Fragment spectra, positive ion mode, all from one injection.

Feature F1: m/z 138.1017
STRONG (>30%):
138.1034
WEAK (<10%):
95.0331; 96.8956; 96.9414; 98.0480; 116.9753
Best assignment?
Ion formula probably C7H12N3+. A better scan would help confirm this. Eluted at 13.3 min.

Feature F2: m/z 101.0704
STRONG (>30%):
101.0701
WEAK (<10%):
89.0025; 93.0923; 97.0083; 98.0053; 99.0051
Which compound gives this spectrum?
Ion formula probably C4H9N2O+. A better scan would help confirm this. Eluted at 12.7 min.

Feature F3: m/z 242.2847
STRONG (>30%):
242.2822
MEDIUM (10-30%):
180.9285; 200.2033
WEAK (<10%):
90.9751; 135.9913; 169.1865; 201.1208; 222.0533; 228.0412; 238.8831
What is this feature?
Ion formula probably C16H36N+. Eluted at 12.7 min.

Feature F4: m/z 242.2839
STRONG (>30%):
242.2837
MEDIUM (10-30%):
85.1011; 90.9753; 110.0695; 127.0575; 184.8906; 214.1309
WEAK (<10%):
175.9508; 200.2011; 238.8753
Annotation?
Ion formula probably C16H36N+. Eluted at 12.8 min.

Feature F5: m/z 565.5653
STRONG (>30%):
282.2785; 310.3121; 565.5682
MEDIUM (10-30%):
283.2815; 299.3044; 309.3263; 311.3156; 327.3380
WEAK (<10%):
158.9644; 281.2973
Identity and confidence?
[M+H]+ of C36H72N2O2; probably N-[2-(hexadecanoylamino)ethyl]octadecanamide, CCCCCCCCCCCCCCCCCC(=O)NCCNC(=O)CCCCCCCCCCCCCCC or a near isomer. (p = 0.71). Eluted at 13.1 min.
Structure candidates for C36H72N2O2 [M+H]+, most likely first: N-[2-(hexadecanoylamino)ethyl]octadecanamide, CCCCCCCCCCCCCCCCCC(=O)NCCNC(=O)CCCCCCCCCCCCCCC, p=71%; other, p=29%

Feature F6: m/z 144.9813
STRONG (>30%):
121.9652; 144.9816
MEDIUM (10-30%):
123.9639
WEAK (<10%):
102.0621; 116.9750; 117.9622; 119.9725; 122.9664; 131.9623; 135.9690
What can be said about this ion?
Likely inorganic or metal-containing ion. (p = 0.80). Eluted at 13.1 min.

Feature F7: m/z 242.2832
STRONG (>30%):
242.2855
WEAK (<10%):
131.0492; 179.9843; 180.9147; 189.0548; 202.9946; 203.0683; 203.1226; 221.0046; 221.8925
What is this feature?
Ion formula probably C16H36N+. Eluted at 12.8 min.

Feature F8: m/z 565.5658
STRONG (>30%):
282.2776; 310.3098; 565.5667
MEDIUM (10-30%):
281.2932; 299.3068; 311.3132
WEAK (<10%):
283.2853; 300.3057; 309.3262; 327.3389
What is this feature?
[M+H]+ of C36H72N2O2; probably N-[2-(hexadecanoylamino)ethyl]octadecanamide, CCCCCCCCCCCCCCCCCC(=O)NCCNC(=O)CCCCCCCCCCCCCCC or a near isomer. (p = 0.72). Eluted at 13.1 min.
Structure candidates for C36H72N2O2 [M+H]+, most likely first: N-[2-(hexadecanoylamino)ethyl]octadecanamide, CCCCCCCCCCCCCCCCCC(=O)NCCNC(=O)CCCCCCCCCCCCCCC, p=72%; other, p=28%

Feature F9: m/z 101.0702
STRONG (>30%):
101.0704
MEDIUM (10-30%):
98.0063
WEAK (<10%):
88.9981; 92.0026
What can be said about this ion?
Ion formula probably C4H9N2O+. A better scan would help confirm this. Eluted at 12.7 min.

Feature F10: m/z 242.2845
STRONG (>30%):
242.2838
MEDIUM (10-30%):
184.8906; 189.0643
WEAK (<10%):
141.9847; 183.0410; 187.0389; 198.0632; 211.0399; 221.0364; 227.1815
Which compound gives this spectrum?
Ion formula probably C16H36N+. Eluted at 13.1 min.

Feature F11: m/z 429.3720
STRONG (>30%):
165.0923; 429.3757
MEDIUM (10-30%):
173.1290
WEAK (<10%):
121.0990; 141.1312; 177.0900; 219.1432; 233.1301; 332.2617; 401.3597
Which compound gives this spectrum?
Assigned ions: 177.0900 C11H13O2+, 165.0923 C10H13O2+. Ion formula probably C29H49O2+. Eluted at 12.6 min.

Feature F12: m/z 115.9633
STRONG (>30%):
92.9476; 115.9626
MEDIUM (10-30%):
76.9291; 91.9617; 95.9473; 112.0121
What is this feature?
Likely inorganic or metal-containing ion. A better scan would help confirm this. (p = 0.77). Eluted at 12.9 min.

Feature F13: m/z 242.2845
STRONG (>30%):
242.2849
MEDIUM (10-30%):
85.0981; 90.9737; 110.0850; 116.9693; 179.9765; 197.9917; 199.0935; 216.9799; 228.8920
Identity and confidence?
Ion formula probably C16H36N+. A better scan would help confirm this. Eluted at 13.2 min.

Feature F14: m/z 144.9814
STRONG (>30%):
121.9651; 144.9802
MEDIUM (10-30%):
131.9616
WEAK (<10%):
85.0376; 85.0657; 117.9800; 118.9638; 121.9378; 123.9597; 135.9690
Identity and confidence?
Likely inorganic or metal-containing ion. (p = 0.80). Eluted at 13.1 min.

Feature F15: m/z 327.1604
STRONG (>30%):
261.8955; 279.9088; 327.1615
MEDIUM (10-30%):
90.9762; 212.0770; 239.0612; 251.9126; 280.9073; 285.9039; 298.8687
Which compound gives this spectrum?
Ion formula probably C20H23O4+. A better scan would help confirm this. Some main peaks are unassigned, so the spectrum may be mixed. Eluted at 12.6 min.

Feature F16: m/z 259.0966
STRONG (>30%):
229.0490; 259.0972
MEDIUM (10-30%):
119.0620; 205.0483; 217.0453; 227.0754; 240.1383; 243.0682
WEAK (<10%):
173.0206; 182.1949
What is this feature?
Ion formula probably C15H15O4+. Eluted at 12.9 min.

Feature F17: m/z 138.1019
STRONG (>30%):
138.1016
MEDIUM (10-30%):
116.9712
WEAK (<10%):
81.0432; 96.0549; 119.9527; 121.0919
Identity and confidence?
Mass differences fit C3H6 to 96.0549. Ion formula C7H12N3+; adduct and structure open. A better scan would help confirm this. Eluted at 13.3 min.

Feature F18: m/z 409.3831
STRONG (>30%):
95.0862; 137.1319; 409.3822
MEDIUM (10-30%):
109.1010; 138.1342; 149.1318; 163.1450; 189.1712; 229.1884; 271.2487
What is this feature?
Ion formula C30H49+; adduct and structure open. A better scan would help confirm this. Eluted at 12.9 min.

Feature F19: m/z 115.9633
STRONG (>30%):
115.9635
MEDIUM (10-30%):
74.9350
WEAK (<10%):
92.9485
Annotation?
Likely inorganic or metal-containing ion. A better scan would help confirm this. (p = 0.77). Eluted at 12.9 min.

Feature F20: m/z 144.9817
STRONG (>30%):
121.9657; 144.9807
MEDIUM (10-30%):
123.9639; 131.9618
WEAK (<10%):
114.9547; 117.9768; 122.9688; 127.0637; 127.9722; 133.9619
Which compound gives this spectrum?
Likely inorganic or metal-containing ion. (p = 0.80). Eluted at 13.1 min.

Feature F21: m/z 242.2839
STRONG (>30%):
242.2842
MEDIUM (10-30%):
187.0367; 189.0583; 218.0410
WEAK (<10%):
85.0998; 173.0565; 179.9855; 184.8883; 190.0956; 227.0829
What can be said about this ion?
Ion formula probably C16H36N+. Eluted at 12.7 min.

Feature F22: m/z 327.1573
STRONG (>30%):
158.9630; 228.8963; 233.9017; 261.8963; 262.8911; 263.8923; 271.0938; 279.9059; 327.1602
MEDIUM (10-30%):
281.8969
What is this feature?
Mass differences fit C4H8 to 271.0938. Ion formula probably C20H23O4+. A better scan would help confirm this. Some main peaks are unassigned, so the spectrum may be mixed. Eluted at 12.6 min.

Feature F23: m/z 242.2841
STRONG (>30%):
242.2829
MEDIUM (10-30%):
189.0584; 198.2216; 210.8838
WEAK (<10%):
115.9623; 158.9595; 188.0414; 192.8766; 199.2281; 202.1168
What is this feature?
Ion formula probably C16H36N+. Eluted at 12.9 min.

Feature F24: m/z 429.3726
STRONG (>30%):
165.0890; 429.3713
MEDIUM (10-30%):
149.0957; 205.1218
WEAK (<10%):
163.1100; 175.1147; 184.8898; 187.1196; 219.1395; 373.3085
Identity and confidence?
Mass differences fit C4H8 to 373.3085. Ion formula probably C29H49O2+. Eluted at 12.8 min.

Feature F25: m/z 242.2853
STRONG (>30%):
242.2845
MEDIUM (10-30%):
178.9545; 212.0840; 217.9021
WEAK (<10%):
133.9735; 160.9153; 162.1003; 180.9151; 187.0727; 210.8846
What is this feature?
Ion formula probably C16H36N+. A better scan would help confirm this. Eluted at 12.9 min.

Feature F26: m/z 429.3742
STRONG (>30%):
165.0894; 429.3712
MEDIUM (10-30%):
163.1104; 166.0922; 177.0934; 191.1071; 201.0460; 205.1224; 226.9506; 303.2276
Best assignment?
Ion formula probably C29H49O2+. (p = 0.88). Eluted at 12.8 min.

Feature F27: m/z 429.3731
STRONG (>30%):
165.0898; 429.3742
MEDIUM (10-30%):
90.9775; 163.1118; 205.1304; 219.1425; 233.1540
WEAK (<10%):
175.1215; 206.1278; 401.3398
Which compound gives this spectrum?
Mass differences fit C2H4 to 401.3398. Fragments: 165.0898 C10H13O2+, 163.1118 C11H15O+. Ion formula probably C29H49O2+. Eluted at 12.8 min.

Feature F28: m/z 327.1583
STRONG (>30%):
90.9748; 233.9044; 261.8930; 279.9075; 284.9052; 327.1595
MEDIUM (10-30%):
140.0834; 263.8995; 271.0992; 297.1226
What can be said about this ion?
Ion formula probably C20H23O4+. A better scan would help confirm this. Some main peaks are unassigned, so the spectrum may be mixed. Eluted at 12.6 min.

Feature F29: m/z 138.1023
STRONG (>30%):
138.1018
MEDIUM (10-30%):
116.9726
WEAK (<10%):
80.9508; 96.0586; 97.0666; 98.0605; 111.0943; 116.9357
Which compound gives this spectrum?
Ion formula C7H12N3+; adduct and structure open. A better scan would help confirm this. Eluted at 13.3 min.

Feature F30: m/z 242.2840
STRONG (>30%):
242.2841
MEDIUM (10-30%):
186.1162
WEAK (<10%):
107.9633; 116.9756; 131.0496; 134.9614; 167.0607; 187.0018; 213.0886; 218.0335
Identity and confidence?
Ion formula probably C16H36N+. Eluted at 12.9 min.

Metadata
Organism or sample type: Citrus sinensis
Instrument: maXis 4G
Preparation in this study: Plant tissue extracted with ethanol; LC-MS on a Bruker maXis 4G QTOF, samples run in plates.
Sample metadata: genotype: rootstock: Swingle; health: Sick; hlb disease rating: 5; material: Leaf; strain: Valencia
Title: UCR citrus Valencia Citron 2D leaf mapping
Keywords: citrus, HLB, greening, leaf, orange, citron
